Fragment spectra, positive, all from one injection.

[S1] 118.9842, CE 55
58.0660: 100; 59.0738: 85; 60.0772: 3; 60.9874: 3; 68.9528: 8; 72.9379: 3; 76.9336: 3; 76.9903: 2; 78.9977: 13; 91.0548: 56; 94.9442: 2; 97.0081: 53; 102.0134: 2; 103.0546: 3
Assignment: No confident match or formula. Observed at 19.5 min.

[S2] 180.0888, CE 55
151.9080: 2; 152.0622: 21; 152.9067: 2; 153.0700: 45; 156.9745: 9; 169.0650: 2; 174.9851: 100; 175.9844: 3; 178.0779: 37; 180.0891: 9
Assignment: Tentative composition C14H11+. The selected precursor is its M+1 isotope peak. The spectrum may be mixed. Observed at 19.8 min.

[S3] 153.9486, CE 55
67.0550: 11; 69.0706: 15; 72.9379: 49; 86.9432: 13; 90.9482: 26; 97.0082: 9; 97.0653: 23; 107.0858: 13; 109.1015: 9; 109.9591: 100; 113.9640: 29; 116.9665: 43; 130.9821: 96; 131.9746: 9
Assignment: Likely inorganic or metal-containing ion. Observed at 19.8 min.

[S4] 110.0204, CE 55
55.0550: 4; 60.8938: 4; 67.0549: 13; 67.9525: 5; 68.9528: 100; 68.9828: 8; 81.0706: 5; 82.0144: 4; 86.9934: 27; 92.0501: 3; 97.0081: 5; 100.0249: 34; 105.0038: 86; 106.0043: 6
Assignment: No annotation. The spectrum may be mixed. Observed at 19.8 min.

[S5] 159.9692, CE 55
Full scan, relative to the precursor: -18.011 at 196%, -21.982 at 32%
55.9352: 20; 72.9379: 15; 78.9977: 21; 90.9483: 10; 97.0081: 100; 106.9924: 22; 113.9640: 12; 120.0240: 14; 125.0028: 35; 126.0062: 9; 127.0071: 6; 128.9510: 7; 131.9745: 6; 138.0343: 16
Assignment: Precursor loses CH2O2 to 113.9640. Observed at 19.7 min.

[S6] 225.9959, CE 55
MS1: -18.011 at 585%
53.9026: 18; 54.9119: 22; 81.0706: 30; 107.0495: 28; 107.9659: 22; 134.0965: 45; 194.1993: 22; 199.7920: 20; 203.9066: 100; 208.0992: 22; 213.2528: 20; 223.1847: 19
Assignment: No confident match or formula. Observed at 20.0 min.

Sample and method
Sample origin: Bacteroides fragilis
Acquired on: Thermo Q-Exactive HF
Material: microbial cells
Time: 24 h
Strain: ATCC 25285
Treatment: 13C-labelled inulin tracer
Method: Fmoc-derivatization-LC-HRMS
This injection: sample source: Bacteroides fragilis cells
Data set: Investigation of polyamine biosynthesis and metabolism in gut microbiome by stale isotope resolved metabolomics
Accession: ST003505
